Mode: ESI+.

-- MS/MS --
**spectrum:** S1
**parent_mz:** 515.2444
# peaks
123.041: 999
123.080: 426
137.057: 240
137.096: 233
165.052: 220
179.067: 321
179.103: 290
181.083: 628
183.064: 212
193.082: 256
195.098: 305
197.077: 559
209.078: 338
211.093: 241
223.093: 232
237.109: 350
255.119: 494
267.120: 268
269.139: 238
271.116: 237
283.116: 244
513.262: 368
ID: No annotation. Observed at 10.3 min.

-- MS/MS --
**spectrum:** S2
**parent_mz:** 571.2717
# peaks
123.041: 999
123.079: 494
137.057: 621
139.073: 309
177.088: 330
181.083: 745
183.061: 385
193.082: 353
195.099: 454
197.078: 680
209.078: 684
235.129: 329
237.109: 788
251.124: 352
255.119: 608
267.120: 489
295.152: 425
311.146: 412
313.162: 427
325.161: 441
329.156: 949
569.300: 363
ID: Ranked ion formulas (unconfirmed): C26H44NaO12+, score 0.09. Observed at 10.3 min.

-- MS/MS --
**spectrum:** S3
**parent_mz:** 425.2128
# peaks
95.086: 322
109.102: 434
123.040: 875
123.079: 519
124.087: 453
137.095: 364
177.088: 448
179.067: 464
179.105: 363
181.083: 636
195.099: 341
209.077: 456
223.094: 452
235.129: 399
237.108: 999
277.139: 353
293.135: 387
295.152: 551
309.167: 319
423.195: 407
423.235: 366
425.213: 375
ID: Ion C20H34NaO8+, likely [M+Na]+ of C20H34O8; structure open. Estimated probability 0.85. Observed at 10.4 min.
Peaks: m/z 95.086 C7H11+; m/z 109.102 C8H13+; m/z 177.088 C9H14NaO2+; m/z 235.129 C12H20NaO3+; m/z 277.139 C14H22NaO4+; m/z 293.135 C14H22NaO5+; m/z 425.213 C20H34NaO8+ (precursor)

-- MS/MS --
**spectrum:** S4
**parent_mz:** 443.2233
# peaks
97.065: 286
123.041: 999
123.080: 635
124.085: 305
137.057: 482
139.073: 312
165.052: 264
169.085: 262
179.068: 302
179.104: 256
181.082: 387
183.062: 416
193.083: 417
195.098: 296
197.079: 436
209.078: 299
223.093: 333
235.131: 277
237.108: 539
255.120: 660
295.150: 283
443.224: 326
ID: Ion C20H36NaO9+, likely [M+Na]+ of C20H36O9; structure open. Estimated probability 0.71. Observed at 10.4 min.
Peaks: m/z 97.065 C6H9O+; m/z 165.052 C7H10NaO3+; m/z 169.085 C9H13O3+; m/z 179.104 C9H16NaO2+; m/z 443.224 C20H36NaO9+ (precursor)

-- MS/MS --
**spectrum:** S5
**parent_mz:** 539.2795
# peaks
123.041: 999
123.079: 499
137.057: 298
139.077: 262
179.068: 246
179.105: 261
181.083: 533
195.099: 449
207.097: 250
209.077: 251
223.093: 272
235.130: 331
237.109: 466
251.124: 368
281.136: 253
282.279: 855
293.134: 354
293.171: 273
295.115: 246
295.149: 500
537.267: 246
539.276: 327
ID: Ranked ion formulas (unconfirmed): C27H43N2O7S+, score 0.13. Observed at 10.4 min.

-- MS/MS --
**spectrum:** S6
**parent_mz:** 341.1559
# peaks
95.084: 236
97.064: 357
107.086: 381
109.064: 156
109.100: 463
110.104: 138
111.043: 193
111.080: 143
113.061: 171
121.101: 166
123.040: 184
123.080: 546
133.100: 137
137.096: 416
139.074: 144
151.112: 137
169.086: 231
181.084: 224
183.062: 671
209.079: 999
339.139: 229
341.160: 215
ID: Ion formula probably C17H25O7+. A better scan would help confirm this. Estimated probability 0.51. Observed at 10.5 min.
Peaks: m/z 95.084 C7H11+; m/z 97.064 C6H9O+; m/z 107.086 C8H11+; m/z 109.064 C7H9O+; m/z 109.100 C8H13+; m/z 111.043 C6H7O2+; m/z 111.080 C7H11O+; m/z 113.061 C6H9O2+; m/z 121.101 C9H13+; m/z 133.100 C10H13+; m/z 137.096 C9H13O+; m/z 139.074 C8H11O2+; m/z 151.112 C10H15O+; m/z 169.086 C9H13O3+; m/z 341.160 C17H25O7+ (precursor)

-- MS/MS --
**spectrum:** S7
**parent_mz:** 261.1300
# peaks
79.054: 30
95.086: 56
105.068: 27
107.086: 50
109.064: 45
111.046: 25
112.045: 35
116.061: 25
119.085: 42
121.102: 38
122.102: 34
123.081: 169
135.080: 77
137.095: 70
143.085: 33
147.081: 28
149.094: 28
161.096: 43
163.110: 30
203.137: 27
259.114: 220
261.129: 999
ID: Composition C19H17O+; not identified further. A better scan would help confirm this. Estimated probability 0.94. Observed at 10.5 min.
Peaks: m/z 79.054 C6H7+; m/z 95.086 C7H11+; m/z 107.086 C8H11+; m/z 109.064 C7H9O+; m/z 119.085 C9H11+; m/z 135.080 C9H11O+; m/z 143.085 C11H11+; m/z 147.081 C10H11O+; m/z 161.096 C11H13O+; m/z 261.129 C19H17O+ (precursor)

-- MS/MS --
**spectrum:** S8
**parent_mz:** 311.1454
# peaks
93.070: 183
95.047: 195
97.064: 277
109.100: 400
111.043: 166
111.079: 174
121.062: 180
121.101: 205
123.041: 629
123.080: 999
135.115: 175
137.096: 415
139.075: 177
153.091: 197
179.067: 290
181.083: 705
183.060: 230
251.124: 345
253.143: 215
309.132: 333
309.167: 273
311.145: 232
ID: Losses from the precursor: C2H4O2 to 251.124, C6H8O6 to 135.115. Low-mass fragments fit 93.070 C7H9+. Observed at 10.6 min.

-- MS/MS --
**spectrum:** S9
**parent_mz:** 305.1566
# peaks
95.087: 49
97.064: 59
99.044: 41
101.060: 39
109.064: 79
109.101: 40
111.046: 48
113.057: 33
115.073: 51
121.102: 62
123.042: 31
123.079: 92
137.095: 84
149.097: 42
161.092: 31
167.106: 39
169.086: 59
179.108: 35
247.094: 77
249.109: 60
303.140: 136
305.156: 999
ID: Low-mass fragments fit 121.102 C9H13+, 109.101 C8H13+, 95.087 C7H11+. Observed at 10.6 min.

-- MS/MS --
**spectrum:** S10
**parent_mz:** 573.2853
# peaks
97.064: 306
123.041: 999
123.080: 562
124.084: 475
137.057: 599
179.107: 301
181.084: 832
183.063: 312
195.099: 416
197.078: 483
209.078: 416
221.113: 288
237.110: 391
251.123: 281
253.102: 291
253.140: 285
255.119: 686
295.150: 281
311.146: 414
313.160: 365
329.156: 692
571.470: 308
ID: Ranked ion formulas (unconfirmed): C26H46NaO12+, score 0.08. Observed at 10.6 min.

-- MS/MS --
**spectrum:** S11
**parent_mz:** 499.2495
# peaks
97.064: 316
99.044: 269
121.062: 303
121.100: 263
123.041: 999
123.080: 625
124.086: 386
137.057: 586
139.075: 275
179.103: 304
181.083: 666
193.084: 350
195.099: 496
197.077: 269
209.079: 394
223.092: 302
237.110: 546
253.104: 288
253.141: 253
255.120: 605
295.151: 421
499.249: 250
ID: Ion formula probably C23H40NaO10+. Estimated probability 0.56. Observed at 10.6 min.
Peaks: m/z 97.064 C6H9O+; m/z 99.044 C5H7O2+; m/z 121.062 C6H10NaO+; m/z 139.075 C8H11O2+; m/z 179.103 C9H16NaO2+; m/z 253.104 C11H18NaO5+; m/z 499.249 C23H40NaO10+ (precursor)

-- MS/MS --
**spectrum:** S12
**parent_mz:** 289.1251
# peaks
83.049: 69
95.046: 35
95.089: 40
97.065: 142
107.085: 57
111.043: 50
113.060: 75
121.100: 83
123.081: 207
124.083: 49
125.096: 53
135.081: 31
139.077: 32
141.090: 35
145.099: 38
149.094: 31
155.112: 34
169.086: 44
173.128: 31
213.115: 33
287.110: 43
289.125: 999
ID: Ranked ion formulas (unconfirmed): C11H22NaO7+, score 0.12. Observed at 10.7 min.

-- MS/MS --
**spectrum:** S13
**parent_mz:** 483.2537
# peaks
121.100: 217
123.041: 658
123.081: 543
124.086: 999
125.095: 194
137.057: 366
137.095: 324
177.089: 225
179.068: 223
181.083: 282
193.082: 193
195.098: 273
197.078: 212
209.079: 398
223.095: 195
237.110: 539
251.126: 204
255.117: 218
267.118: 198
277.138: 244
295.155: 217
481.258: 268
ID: Ranked ion formulas (unconfirmed): C23H40NaO9+, score 0.09. Observed at 10.7 min.

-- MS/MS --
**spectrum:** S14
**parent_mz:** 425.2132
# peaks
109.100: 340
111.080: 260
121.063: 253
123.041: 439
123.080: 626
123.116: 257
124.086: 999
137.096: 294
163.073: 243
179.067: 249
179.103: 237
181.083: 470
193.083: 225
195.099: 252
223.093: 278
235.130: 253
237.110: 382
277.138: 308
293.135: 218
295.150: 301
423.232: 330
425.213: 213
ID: Ion formula probably C20H34NaO8+. This spectrum alone may not be enough to confirm it. Estimated probability 0.55. Observed at 10.9 min.
Peaks: m/z 111.080 C7H11O+; m/z 123.116 C9H15+; m/z 137.096 C9H13O+; m/z 163.073 C8H12NaO2+; m/z 179.103 C9H16NaO2+; m/z 235.130 C12H20NaO3+; m/z 277.138 C14H22NaO4+; m/z 293.135 C14H22NaO5+; m/z 425.213 C20H34NaO8+ (precursor)

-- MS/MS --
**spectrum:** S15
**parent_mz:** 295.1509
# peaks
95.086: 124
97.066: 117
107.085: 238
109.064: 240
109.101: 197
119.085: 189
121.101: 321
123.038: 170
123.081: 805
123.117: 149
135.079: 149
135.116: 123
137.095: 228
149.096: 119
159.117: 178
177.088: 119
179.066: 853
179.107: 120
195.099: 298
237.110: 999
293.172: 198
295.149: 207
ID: Ion formula probably C14H24NaO5+. A better scan would help confirm this. Estimated probability 0.52. Observed at 10.9 min.
Peaks: m/z 95.086 C7H11+; m/z 97.066 C6H9O+; m/z 107.085 C8H11+; m/z 109.064 C7H9O+; m/z 109.101 C8H13+; m/z 119.085 C9H11+; m/z 121.101 C9H13+; m/z 123.117 C9H15+; m/z 135.116 C10H15+; m/z 149.096 C10H13O+; m/z 159.117 C12H15+; m/z 177.088 C9H14NaO2+; m/z 179.107 C11H15O2+

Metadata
Organism or sample type: Homo sapiens
MS platform: maXis
Material: feces (swab extract)
Method: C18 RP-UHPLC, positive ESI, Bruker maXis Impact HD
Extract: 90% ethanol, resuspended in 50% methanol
Study: feeding study
Keywords: human, fecal, swab wash test
